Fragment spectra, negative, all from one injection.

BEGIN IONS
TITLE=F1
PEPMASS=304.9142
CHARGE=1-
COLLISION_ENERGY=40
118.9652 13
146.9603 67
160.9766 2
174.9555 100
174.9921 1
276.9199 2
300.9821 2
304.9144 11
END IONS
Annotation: Reads as inorganic or metal-containing ion. RT 11.7 min.

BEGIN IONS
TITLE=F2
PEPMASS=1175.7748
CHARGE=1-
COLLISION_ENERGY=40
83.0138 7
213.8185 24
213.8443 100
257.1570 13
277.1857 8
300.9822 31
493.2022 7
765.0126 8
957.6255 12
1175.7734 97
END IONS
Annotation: Ion formula probably C73H107O12-. RT 11.2 min.

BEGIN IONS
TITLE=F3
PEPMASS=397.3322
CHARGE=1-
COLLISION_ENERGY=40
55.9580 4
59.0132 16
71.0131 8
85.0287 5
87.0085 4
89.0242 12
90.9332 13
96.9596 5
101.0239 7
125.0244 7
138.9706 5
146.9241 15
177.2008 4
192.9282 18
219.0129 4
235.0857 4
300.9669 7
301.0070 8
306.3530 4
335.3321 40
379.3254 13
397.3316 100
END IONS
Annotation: Likely formula C24H46O4 ([M-H]-, ion C24H45O4-). The spectrum may be mixed. RT 11.0 min.

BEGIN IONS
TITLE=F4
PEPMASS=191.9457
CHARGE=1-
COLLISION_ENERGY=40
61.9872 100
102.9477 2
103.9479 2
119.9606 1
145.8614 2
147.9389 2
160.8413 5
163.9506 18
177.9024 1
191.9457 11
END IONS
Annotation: Reads as inorganic or metal-containing ion. RT 11.9 min.

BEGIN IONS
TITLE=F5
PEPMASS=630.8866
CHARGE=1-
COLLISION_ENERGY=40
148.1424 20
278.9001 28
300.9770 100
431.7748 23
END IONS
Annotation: Reads as inorganic or metal-containing ion. RT 11.3 min.

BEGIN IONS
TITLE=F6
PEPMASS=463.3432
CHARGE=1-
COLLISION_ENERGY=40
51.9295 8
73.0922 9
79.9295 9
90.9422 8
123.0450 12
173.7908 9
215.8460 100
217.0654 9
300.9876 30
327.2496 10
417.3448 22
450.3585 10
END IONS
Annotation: Ion formula probably C28H47O5-. Much of the strong signal is not assigned to this ion. RT 11.3 min.

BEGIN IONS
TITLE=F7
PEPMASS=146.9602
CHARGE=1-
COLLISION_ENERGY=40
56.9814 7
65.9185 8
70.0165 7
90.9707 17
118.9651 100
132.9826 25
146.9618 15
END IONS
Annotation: Reads as inorganic or metal-containing ion. The spectrum may be mixed. RT 11.7 min.

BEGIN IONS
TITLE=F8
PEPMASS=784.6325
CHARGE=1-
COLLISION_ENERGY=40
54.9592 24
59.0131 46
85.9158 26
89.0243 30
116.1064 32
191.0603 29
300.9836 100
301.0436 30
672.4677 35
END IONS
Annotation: No formula scored well. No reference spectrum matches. RT 11.6 min.

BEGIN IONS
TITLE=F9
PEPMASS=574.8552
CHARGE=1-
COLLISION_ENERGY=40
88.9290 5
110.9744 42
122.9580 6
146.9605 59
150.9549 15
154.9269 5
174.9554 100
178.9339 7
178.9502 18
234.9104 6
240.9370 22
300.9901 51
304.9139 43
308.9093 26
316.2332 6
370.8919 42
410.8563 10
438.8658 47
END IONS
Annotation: Reads as inorganic or metal-containing ion. RT 11.9 min.

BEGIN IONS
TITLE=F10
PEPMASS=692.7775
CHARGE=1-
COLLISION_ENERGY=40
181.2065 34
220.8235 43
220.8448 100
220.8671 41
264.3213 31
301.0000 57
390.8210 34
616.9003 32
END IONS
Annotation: Reads as inorganic or metal-containing ion. RT 11.9 min.

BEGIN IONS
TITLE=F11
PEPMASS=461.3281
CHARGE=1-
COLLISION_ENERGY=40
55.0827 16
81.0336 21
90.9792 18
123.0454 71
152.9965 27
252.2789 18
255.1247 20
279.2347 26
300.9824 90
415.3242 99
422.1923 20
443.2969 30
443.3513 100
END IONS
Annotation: Ion formula probably C28H45O5-. The spectrum may be mixed. RT 10.7 min.

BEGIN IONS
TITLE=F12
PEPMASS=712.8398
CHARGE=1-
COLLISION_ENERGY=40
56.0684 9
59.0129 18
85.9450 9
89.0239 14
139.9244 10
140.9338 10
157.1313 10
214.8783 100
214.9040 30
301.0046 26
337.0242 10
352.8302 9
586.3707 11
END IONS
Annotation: No formula scored well. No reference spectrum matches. RT 11.4 min.

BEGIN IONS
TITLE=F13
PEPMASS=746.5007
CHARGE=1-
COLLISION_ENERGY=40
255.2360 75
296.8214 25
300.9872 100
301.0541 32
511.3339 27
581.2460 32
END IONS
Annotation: Ion formula probably C39H73NO10P-. This ion alone may not settle the call. RT 10.8 min.

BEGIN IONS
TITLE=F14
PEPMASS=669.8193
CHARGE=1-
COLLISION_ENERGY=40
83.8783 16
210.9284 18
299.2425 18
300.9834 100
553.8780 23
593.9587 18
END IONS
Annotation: Reads as inorganic or metal-containing ion. RT 11.6 min.

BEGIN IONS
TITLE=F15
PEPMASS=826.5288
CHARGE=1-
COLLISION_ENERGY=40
70.9950 15 HF2O2-
96.9667 14
116.1583 13
262.0431 14
301.0037 100 C8H6F3NO8-•
320.1881 14
376.6782 14
404.1780 15
709.5519 41
END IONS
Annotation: Ion formula probably C42H75F3NO11-. This ion alone may not settle the call. The spectrum may be mixed. RT 11.1 min.

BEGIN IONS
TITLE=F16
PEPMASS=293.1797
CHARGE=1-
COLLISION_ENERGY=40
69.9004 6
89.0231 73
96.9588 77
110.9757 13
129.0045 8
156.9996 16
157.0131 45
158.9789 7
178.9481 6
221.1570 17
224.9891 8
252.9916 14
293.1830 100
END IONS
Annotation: No formula scored well. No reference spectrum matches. The spectrum may be mixed. RT 11.4 min.

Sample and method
Organism: Triticum aestivum
Mass spectrometer: Thermo Q Exactive HF-X Orbitrap
Sample metadata: extract: 80% methanol; material: grain; method: negative polarity, C18; strain: Zhengmai 7698; chromatography: Reversed phase; Thermo Hypersil GOLD C18 (100 x 2.1mm, 1.9um); cultivar: ZM7698
Dataset: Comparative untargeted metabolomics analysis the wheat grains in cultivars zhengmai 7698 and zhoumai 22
